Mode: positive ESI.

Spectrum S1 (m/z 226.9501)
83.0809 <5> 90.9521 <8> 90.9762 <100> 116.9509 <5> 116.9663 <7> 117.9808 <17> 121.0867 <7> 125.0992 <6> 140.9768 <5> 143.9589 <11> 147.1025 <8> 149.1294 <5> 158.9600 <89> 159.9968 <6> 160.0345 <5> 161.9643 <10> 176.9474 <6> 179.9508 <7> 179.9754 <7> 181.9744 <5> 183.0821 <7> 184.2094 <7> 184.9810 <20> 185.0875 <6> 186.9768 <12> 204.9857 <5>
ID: Reads as inorganic or metal-containing ion. (p = 0.80). RT = 14.0 min

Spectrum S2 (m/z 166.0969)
82.9427 <9> 83.0626 <28> 109.0628 <15> 124.0861 <88>(C6H10N3+ loss of C2H2O) 148.0738 <18> 148.0932 <29> 149.0862 <22> 166.0956 <100>(C8H12N3O+ precursor)
ID: Ion C8H12N3O+, likely [M+H]+ of C8H11N3O; structure open. A better scan would help confirm this. (p = 0.92). RT = 14.0 min

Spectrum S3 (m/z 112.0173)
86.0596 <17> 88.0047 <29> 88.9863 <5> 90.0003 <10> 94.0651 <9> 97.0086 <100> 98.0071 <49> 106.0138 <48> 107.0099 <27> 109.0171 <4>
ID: Not annotated. RT = 14.0 min

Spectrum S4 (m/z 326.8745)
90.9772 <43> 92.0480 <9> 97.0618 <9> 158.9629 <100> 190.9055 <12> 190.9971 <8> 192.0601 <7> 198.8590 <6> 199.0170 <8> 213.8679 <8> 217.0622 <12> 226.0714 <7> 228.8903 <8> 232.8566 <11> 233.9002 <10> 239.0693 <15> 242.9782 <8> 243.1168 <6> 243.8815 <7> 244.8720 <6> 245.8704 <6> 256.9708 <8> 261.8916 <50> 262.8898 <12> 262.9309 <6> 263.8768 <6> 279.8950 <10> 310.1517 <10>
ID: Reads as salt cluster ion (C2H4O4Cl2F3Na3K+). A better scan would help confirm this. (p = 0.93). RT = 14.1 min

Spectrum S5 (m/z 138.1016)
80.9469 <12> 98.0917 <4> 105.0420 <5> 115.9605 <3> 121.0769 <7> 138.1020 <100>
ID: Ion formula probably C7H12N3+. A better scan would help confirm this. RT = 14.1 min

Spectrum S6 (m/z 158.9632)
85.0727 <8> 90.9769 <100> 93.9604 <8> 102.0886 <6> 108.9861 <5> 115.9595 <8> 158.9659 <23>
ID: Reads as salt cluster ion (C2H2O4Na3+). A better scan would help confirm this. (p = 0.94). RT = 14.1 min

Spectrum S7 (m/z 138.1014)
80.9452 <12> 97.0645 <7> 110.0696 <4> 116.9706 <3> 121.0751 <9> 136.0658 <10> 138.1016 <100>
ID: Ion formula probably C7H12N3+. A better scan would help confirm this. RT = 14.1 min

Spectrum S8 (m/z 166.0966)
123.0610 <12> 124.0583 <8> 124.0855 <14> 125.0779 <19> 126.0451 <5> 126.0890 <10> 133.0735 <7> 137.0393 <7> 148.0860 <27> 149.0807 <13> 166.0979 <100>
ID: Ion formula C8H12N3O+; adduct and structure open. A better scan would help confirm this. RT = 14.2 min

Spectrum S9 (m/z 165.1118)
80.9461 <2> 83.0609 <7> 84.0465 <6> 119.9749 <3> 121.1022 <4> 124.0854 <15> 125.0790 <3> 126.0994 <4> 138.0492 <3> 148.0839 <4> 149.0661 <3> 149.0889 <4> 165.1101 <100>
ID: Neutral losses: NH3 to 148.0839. Fragments with one fitting formula: 83.0609 C4H7N2+. RT = 14.3 min

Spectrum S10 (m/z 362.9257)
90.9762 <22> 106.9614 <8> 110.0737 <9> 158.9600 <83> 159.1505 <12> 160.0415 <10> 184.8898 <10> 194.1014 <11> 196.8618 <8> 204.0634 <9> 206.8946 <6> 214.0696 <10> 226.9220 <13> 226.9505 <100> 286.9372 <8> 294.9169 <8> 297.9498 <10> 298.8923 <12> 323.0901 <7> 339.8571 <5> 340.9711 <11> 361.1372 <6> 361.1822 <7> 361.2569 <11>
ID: Reads as inorganic or metal-containing ion. A better scan would help confirm this. (p = 0.78). RT = 14.3 min

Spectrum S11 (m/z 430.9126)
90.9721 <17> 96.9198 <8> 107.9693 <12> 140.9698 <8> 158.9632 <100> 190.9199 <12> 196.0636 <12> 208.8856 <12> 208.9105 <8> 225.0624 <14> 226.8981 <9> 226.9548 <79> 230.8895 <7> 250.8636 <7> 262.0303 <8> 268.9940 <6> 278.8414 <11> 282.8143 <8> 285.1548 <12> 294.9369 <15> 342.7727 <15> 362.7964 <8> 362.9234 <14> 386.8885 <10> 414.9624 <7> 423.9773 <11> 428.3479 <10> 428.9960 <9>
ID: Reads as inorganic or metal-containing ion. A better scan would help confirm this. (p = 0.78). RT = 14.5 min

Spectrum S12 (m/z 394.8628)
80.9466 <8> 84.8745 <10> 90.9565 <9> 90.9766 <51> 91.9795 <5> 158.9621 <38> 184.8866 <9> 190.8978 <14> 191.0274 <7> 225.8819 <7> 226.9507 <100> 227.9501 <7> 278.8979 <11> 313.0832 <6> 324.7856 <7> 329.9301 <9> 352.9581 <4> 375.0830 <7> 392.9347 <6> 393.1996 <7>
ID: Reads as inorganic or metal-containing ion. (p = 0.80). RT = 14.5 min

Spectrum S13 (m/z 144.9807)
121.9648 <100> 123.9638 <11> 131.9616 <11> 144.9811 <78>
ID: Reads as inorganic or metal-containing ion. (p = 0.80). RT = 14.5 min

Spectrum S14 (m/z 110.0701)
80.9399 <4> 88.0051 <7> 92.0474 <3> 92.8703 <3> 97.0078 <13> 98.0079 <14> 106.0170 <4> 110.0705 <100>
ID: Ion formula C5H8N3+; adduct and structure open. A better scan would help confirm this. RT = 14.5 min

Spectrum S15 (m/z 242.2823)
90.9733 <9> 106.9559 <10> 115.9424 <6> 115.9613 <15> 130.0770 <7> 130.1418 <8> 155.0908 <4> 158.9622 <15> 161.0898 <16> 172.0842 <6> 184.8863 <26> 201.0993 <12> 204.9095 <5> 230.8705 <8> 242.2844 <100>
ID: Ion formula C16H36N+; adduct and structure open. A better scan would help confirm this. RT = 14.5 min

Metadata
Source: Citrus sinensis
Mass spectrometer: maXis 4G
Preparation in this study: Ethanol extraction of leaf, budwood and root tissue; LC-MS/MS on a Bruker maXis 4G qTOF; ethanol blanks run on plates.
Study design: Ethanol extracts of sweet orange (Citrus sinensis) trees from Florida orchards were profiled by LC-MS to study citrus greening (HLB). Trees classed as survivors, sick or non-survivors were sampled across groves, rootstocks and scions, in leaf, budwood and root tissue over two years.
Material: Budwood
Extract: ethanol
Genotype: rootstock Swingle
Disease rating: 3
Strain: Valencia scion
Setting: orchard grove
Data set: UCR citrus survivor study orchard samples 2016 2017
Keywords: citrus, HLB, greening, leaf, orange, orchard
